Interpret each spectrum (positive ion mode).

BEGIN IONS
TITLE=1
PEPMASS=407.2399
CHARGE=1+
407.2366 100 precursor
277.1765 33 C15H26NaO3+
123.0412 11 C5H8NaO2+
389.2288 11 C21H34NaO5+ (loss of H2O)
349.1958 9 C18H30NaO5+ (loss of C3H6O)
347.1796 9 C18H28NaO5+ (loss of C3H8O)
249.1460 7
347.2175 7 C19H32NaO4+ (loss of C2H4O2)
287.1621 6
235.1292 6 C12H20NaO3+
319.2216 5 C18H32NaO3+ (loss of C3H4O3)
193.0828 5 C9H14NaO3+
293.1342 5 C14H22NaO5+
177.0881 5 C9H14NaO2+
END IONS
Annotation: Tentative composition C21H36NaO6+. Estimated probability 0.60. Retention time: 505 s.

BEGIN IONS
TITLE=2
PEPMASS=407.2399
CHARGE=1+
407.2371 100 precursor
319.2227 25 C18H32NaO3+ (loss of C3H4O3)
235.1293 13 C12H20NaO3+
233.1141 12 C12H18NaO3+
293.1702 12 C15H26NaO4+
389.2283 12 C21H34NaO5+ (loss of H2O)
349.1968 11
345.2385 10 C20H34NaO3+ (loss of CH2O3)
347.1801 8 C18H28NaO5+ (loss of C3H8O)
293.1346 7 C14H22NaO5+
307.1860 6 C16H28NaO4+
235.0946 6 C11H16NaO4+
123.0412 6 C5H8NaO2+
237.1088 5 C11H18NaO4+
END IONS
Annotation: Likely formula C21H36O6 ([M+Na]+, ion C21H36NaO6+). Estimated probability 0.79. Retention time: 465 s.

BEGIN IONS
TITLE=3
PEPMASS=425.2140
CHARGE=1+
181.0830 100 C8H14NaO3+
123.0411 87 C5H8NaO2+
295.1511 55
137.0571 42 C6H10NaO2+
237.1090 30 C11H18NaO4+
195.0988 30 C9H16NaO3+
193.0828 17 C9H14NaO3+
197.0775 16 C8H14NaO4+
123.0799 16
177.0876 15 C9H14NaO2+
179.1031 15 C9H16NaO2+
235.1292 15 C12H20NaO3+
345.1650 13
121.0617 13 C6H10NaO+
END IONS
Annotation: Likely formula C20H34O8 ([M+Na]+, ion C20H34NaO8+). Estimated probability 0.79. Retention time: 476 s.

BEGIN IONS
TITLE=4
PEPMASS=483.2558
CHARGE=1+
123.0413 100 C5H8NaO2+
353.1927 56
195.0985 50 C9H16NaO3+
181.0831 46 C8H14NaO3+
253.1405 45
237.1086 34 C11H18NaO4+
137.0570 31 C6H10NaO2+
295.1503 30 C14H24NaO5+
177.0879 25 C9H14NaO2+
251.1242 23 C12H20NaO4+
235.1294 23 C12H20NaO3+
223.0942 21
239.1258 18
197.0775 16 C8H14NaO4+
END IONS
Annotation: Tentative composition C23H40NaO9+. This scan alone may not settle the call. Estimated probability 0.64. Retention time: 482 s.

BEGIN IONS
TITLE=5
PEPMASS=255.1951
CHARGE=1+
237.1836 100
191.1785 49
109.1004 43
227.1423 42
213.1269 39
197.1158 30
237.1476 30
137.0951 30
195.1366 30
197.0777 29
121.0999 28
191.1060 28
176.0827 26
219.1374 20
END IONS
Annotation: Composition C15H27O3+; not identified further. Retention time: 488 s.

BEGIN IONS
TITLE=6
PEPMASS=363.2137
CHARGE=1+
363.2135 100 precursor
275.1977 46
345.2031 26 C19H30NaO4+ (loss of H2O)
301.2133 18 C18H30NaO2+ (loss of CH2O3)
317.2075 4 C18H30NaO3+ (loss of CH2O2)
305.2079 1
END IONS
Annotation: Likely formula C19H32O5 ([M+Na]+, ion C19H32NaO5+). Estimated probability 0.79. Retention time: 484 s.

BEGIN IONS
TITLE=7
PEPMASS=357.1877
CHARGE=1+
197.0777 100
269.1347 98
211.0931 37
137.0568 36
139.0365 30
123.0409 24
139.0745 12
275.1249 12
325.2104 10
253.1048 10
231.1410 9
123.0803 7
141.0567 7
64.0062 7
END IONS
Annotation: Ranked ion formulas (unconfirmed): C16H30NaO7+ (score 0.13, explains 80%). Retention time: 468 s.

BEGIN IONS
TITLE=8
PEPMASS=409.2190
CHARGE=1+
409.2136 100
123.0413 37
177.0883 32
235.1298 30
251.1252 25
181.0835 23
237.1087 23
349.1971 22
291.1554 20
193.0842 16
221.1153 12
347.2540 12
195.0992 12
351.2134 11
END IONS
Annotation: Mass differences fit C2H4O2 to 349.1971. Ranked ion formulas (unconfirmed): C20H34NaO7+ (score 0.14, explains 96%). Retention time: 475 s.

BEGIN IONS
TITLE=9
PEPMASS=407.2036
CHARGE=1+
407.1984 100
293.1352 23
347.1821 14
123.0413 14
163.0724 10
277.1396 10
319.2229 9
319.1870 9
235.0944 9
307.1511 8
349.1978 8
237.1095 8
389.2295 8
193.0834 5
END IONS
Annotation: Mass differences fit C2H4O2 to 347.1821. Ranked ion formulas (unconfirmed): C20H32NaO7+ (score 0.28, explains 92%). Retention time: 447 s.

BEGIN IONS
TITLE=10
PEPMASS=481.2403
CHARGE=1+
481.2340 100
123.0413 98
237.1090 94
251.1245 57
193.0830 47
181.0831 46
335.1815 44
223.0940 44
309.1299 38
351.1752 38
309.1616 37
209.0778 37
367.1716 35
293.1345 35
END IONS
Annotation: Mass differences fit C6H10O4 to 335.1815. Retention time: 451 s.

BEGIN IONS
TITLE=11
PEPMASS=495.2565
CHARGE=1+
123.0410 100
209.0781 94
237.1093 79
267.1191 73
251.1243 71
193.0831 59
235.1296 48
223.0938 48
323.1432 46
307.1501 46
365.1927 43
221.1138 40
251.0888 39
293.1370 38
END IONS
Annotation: Ranked ion formulas (unconfirmed): C24H40NaO9+ (score 0.13, explains 100%). Retention time: 448 s.

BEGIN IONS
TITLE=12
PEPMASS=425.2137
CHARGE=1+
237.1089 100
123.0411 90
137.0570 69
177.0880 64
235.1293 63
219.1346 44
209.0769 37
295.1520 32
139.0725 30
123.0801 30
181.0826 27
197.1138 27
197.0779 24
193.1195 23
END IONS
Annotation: Ranked ion formulas (unconfirmed): C20H34NaO8+ (score 0.16, explains 100%). Retention time: 503 s.

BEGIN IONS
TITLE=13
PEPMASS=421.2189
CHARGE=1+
421.2145 100 precursor
361.1951 15 C19H30NaO5+ (loss of C2H4O2)
209.0781 15 C9H14NaO4+
193.0830 12 C9H14NaO3+
333.2002 12 C18H30NaO4+ (loss of C3H4O3)
223.0937 11 C10H16NaO4+
333.2367 11 C19H34NaO3+ (loss of C2O4)
359.2539 10
235.1296 10 C12H20NaO3+
179.1040 8 C9H16NaO2+
277.1771 7
307.1476 7
205.0826 6 C10H14NaO3+
363.1791 6
END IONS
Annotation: Tentative composition C21H34NaO7+. This scan alone may not settle the call. Estimated probability 0.82. Retention time: 470 s.

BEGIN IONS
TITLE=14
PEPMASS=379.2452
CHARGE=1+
379.2455 100 precursor
265.1765 53 C14H26NaO3+
207.1350 52 C11H20NaO2+
279.1921 29 C15H28NaO3+
123.0411 19 C5H8NaO2+
321.2019 16 C17H30NaO4+ (loss of C3H6O)
249.1087 15 C12H18NaO4+
193.0834 13 C9H14NaO3+
319.1871 12 C17H28NaO4+ (loss of C3H8O)
165.0882 9 C8H14NaO2+
361.2345 8 C20H34NaO4+ (loss of H2O)
319.1508 8
123.0795 8
195.0624 6 C8H12NaO4+
END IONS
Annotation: Likely formula C20H36O5 ([M+Na]+, ion C20H36NaO5+). Estimated probability 0.76. Retention time: 498 s.
Ranked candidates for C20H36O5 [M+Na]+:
CCC1OC(=O)C(C)C(O)C(C)C(O)C(C)CC(C)C(=O)CCC1C (0.34)
CCC1OC(=O)C(C)C(O)C(C)C(O)C(C)CCC(=O)C(C)CC1C (0.15)
CCC1OC(=O)C(C)C(O)C(C)CC(C)CCC(=O)C(C)C(O)C1C (0.07)
CCC1OC(=O)C(C)C(O)C(C)CC(C)CC(C)C(=O)CC(O)C1C (0.05)
something else (0.39)

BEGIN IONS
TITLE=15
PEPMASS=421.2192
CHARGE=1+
421.2170 100 precursor
333.2009 13 C18H30NaO4+ (loss of C3H4O3)
209.0781 12 C9H14NaO4+
193.0830 9 C9H14NaO3+
361.1962 7 C19H30NaO5+ (loss of C2H4O2)
249.1089 7 C12H18NaO4+
235.1294 7 C12H20NaO3+
251.1246 6 C12H20NaO4+
307.1494 6 C15H24NaO5+
123.0411 4 C5H8NaO2+
363.1748 4 C18H28NaO6+ (loss of C3H6O)
277.1400 4 C14H22NaO4+
197.0783 4 C8H14NaO4+
403.2050 4 C21H32NaO6+ (loss of H2O)
END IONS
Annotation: Likely formula C21H34O7 ([M+Na]+, ion C21H34NaO7+). Estimated probability 0.80. Retention time: 453 s.

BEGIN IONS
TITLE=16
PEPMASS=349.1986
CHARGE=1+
349.1981 100 precursor
165.0905 18 C10H13O2+
125.0592 10 C7H9O2+
291.1562 7
205.1218 6 C13H17O2+
331.1893 6
169.0855 5 C9H13O3+
289.1776 4
235.1294 4 C12H20NaO3+
163.1110 4 C11H15O+
123.0801 3
193.0827 3 C9H14NaO3+
187.1113 3 C13H15O+
109.0639 2 C7H9O+
END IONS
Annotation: Tentative composition C18H30NaO5+. This scan alone may not settle the call. Estimated probability 0.66. Retention time: 481 s.

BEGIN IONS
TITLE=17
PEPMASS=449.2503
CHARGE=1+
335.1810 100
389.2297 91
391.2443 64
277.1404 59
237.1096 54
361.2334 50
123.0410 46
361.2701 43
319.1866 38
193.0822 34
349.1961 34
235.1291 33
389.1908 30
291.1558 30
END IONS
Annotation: Mass differences fit C2H4O2 to 389.2297. Ranked ion formulas (unconfirmed): C23H38NaO7+ (score 0.15, explains 100%). Retention time: 506 s.

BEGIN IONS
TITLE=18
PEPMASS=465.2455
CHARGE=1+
123.0414 100 C5H8NaO2+
237.1096 87
235.1299 83 C12H20NaO3+
193.0828 67 C9H14NaO3+
179.0675 61 C8H12NaO3+
293.1362 59
405.2224 58 C21H34NaO6+ (loss of C2H4O2)
251.1248 52 C12H20NaO4+
293.1686 47
223.0933 45 C10H16NaO4+
177.0877 44 C9H14NaO2+
267.1197 39
351.2126 39
335.1820 38
END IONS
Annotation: Tentative composition C23H38NaO8+. This scan alone may not settle the call. Estimated probability 0.76. Retention time: 494 s.

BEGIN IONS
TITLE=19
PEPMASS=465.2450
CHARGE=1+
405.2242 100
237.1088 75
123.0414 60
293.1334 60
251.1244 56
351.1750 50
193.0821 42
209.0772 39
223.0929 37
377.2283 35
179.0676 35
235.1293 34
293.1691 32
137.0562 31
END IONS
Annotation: Mass differences fit C2H4O2 to 405.2242. Retention time: 472 s.

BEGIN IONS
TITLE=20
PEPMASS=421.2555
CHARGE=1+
421.2562 100 precursor
333.2387 62
403.2445 18 C22H36NaO5+ (loss of H2O)
315.2279 15 C19H32NaO2+
359.2546 13 C21H36NaO3+ (loss of CH2O3)
111.0047 7 C3H4NaO3+
341.2433 6 C21H34NaO2+ (loss of CH4O4)
361.1963 6 C19H30NaO5+ (loss of C3H8O)
385.2333 5
193.0830 5 C9H14NaO3+
249.1098 4 C12H18NaO4+
123.0802 3
223.0936 3 C10H16NaO4+
317.2074 3
END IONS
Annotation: Likely formula C22H38O6 ([M+Na]+, ion C22H38NaO6+). Estimated probability 0.88. Retention time: 509 s.

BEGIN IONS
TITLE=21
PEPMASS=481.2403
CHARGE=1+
123.0413 100 C5H8NaO2+
237.1097 72
181.0835 69 C8H14NaO3+
251.1244 66 C12H20NaO4+
223.0939 61
309.1651 53 C15H26NaO5+
193.0830 53 C9H14NaO3+
309.1292 51 C14H22NaO6+
209.0777 49 C9H14NaO4+
179.0672 47 C8H12NaO3+
293.1346 46 C14H22NaO5+
335.1827 42 C17H28NaO5+
221.1147 42
267.1186 42 C12H20NaO5+
END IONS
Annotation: Likely formula C23H38O9 ([M+Na]+, ion C23H38NaO9+). This scan alone may not settle the call. Estimated probability 0.75. Retention time: 447 s.

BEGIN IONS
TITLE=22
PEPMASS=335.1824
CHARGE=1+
335.1833 100 precursor
193.0828 32 C9H14NaO3+
123.0412 19 C5H8NaO2+
221.1141 17 C11H18NaO3+
181.0830 13 C8H14NaO3+
235.1295 11 C12H20NaO3+
275.1623 8
149.0932 6 C8H14NaO+
277.1409 5
95.0850 4 C7H11+
97.0643 4 C6H9O+
109.1011 3 C8H13+
165.0898 3 C10H13O2+
317.1725 3 C17H26NaO4+ (loss of H2O)
END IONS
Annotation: Likely formula C17H28O5 ([M+Na]+, ion C17H28NaO5+). Estimated probability 0.90. Retention time: 468 s.

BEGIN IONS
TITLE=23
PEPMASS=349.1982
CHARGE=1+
349.1972 100 precursor
291.1557 15
165.0904 11 C10H13O2+
125.0592 7 C7H9O2+
331.1880 6 C18H28NaO4+ (loss of H2O)
169.0853 4 C9H13O3+
193.0829 3 C9H14NaO3+
289.1761 2 C16H26NaO3+ (loss of C2H4O2)
205.1214 2 C13H17O2+
249.1450 2 C13H22NaO3+
123.0801 2
163.1108 2 C11H15O+
289.1418 2 C15H22NaO4+ (loss of C3H8O)
187.1114 2 C13H15O+
END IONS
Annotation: Tentative composition C18H30NaO5+. This scan alone may not settle the call. Estimated probability 0.71. Retention time: 479 s.

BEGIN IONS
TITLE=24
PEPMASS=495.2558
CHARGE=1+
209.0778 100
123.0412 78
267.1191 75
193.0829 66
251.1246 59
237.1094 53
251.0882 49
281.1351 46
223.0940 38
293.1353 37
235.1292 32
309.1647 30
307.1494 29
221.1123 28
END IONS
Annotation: Ranked ion formulas (unconfirmed): C24H40NaO9+ (score 0.16, explains 100%). Retention time: 469 s.

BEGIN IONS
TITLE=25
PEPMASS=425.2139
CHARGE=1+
123.0412 100 C5H8NaO2+
295.1512 66
181.0831 46 C8H14NaO3+
137.0569 30 C6H10NaO2+
279.1557 27 C14H24NaO4+
237.1095 25
179.0674 20 C8H12NaO3+
197.0775 19 C8H14NaO4+
195.0986 19 C9H16NaO3+
293.1709 18 C15H26NaO4+
325.1603 16 C15H26NaO6+
279.1186 16 C13H20NaO5+
351.2130 15 C18H32NaO5+ (loss of C2H2O3)
365.2265 14
END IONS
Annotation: Likely formula C20H34O8 ([M+Na]+, ion C20H34NaO8+). Estimated probability 0.78. Retention time: 464 s.

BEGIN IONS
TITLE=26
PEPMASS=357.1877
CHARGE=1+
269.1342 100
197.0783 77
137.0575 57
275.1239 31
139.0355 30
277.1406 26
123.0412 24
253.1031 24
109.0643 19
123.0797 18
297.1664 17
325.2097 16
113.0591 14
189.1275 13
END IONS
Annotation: Mass differences fit C2H4O2 to 297.1664. Ranked ion formulas (unconfirmed): C16H30NaO7+ (score 0.12, explains 78%). Retention time: 449 s.

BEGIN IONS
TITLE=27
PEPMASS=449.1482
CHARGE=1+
393.0850 100 C15H23O8P2+ (loss of C4H8)
337.0225 94 C11H15O8P2+
260.9916 18 C5H11O8P2+
449.1454 12 precursor
147.1165 4
83.0486 3
END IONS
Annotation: [M+H]+ of C19H30O8P2; best candidate, uncertain: CC(C)(C)c1ccc(OP2(=O)OCC3(COP(=O)(O)OC3)CO2)c(C(C)(C)C)c1. Estimated probability 0.51. Retention time: 463 s.
Ranked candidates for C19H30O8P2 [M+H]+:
CC(C)(C)c1ccc(OP2(=O)OCC3(COP(=O)(O)OC3)CO2)c(C(C)(C)C)c1 (0.51)
something else (0.49)

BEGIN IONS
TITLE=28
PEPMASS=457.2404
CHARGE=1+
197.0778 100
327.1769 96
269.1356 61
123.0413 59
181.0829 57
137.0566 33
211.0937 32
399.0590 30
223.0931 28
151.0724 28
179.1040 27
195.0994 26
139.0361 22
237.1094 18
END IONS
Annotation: Ranked ion formulas (unconfirmed): C21H38NaO9+ (score 0.12, explains 95%). Retention time: 494 s.

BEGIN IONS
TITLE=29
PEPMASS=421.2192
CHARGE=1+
421.2171 100 precursor
333.2030 17
193.0830 13 C9H14NaO3+
361.1978 11 C19H30NaO5+ (loss of C2H4O2)
209.0781 9 C9H14NaO4+
223.0936 7 C10H16NaO4+
235.1295 6 C12H20NaO3+
277.1397 5 C14H22NaO4+
361.1614 5 C18H26NaO6+ (loss of C3H8O)
197.0771 5 C8H14NaO4+
333.2394 5
221.1143 4 C11H18NaO3+
251.1243 4 C12H20NaO4+
179.1039 4 C9H16NaO2+
END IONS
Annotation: Likely formula C21H34O7 ([M+Na]+, ion C21H34NaO7+). This scan alone may not settle the call. Estimated probability 0.70. Retention time: 454 s.

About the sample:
Instrument: LTQ Orbitrap Elite
Study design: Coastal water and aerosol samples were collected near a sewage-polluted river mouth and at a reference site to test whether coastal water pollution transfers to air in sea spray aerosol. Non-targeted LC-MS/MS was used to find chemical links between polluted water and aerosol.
Material: sea spray aerosol on filter
Run type: standard
Study: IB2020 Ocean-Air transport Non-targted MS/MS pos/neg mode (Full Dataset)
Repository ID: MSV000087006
